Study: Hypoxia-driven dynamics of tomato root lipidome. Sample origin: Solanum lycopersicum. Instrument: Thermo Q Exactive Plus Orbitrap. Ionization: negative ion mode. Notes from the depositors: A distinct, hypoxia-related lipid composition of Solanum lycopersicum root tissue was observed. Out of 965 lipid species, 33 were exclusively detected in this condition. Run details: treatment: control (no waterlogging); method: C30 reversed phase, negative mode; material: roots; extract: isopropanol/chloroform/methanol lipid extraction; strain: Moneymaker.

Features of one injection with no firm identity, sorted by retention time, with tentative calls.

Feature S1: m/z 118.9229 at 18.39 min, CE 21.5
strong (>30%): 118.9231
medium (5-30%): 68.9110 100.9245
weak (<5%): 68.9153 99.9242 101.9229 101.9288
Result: Likely inorganic or metal-containing ion. (p = 0.80) The spectrum may be mixed.

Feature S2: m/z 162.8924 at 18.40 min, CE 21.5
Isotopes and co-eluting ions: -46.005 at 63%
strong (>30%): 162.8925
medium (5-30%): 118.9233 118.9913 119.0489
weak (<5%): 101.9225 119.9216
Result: Likely inorganic or metal-containing ion. This scan alone may not settle the call. (p = 0.78)

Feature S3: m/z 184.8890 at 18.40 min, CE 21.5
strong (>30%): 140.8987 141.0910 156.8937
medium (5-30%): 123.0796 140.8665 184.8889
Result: Precursor loses CO to 156.8937, CO2 to 140.8987. Formula: undetermined. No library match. The spectrum may be mixed.

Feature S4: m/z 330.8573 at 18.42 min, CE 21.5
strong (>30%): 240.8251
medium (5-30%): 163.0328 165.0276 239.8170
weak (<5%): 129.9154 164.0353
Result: Likely inorganic or metal-containing ion. This scan alone may not settle the call. (p = 0.78)

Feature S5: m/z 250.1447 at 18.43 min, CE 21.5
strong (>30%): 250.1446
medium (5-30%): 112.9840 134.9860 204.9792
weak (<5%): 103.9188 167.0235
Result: Likely inorganic or metal-containing ion. This scan alone may not settle the call. (p = 0.78)

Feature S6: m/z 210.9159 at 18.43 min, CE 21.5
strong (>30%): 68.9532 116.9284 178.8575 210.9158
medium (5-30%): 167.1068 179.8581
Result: Likely inorganic or metal-containing ion. This scan alone may not settle the call. (p = 0.78)

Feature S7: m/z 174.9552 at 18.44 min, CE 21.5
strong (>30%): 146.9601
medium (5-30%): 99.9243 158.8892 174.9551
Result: Likely inorganic or metal-containing ion. This scan alone may not settle the call. (p = 0.78)

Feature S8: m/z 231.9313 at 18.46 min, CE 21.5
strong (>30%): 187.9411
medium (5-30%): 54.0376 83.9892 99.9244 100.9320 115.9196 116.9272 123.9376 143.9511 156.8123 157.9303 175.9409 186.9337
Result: Likely inorganic or metal-containing ion. (p = 0.80) The spectrum may be mixed.

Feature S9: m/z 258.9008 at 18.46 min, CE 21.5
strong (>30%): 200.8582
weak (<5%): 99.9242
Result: Likely inorganic or metal-containing ion. This scan alone may not settle the call. (p = 0.78)

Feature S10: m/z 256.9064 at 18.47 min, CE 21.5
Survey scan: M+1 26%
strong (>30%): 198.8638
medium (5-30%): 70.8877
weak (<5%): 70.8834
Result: Likely inorganic or metal-containing ion. This scan alone may not settle the call. (p = 0.78)

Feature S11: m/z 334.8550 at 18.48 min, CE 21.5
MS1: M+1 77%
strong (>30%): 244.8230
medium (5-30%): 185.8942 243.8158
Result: Likely inorganic or metal-containing ion. (p = 0.80)

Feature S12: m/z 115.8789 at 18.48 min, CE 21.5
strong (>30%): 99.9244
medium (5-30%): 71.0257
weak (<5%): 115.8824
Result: Likely inorganic or metal-containing ion. This scan alone may not settle the call. (p = 0.78) The spectrum may be mixed.

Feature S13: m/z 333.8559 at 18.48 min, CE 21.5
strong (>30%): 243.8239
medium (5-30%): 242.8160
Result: Likely inorganic or metal-containing ion. This scan alone may not settle the call. (p = 0.78)

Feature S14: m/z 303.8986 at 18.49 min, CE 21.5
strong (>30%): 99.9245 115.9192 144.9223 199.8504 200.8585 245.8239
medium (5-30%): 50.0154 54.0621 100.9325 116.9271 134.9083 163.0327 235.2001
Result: Likely inorganic or metal-containing ion. (p = 0.80)

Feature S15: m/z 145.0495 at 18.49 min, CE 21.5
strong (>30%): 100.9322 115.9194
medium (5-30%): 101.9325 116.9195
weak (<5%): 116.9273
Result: Likely inorganic or metal-containing ion. (p = 0.80) The spectrum may be mixed.
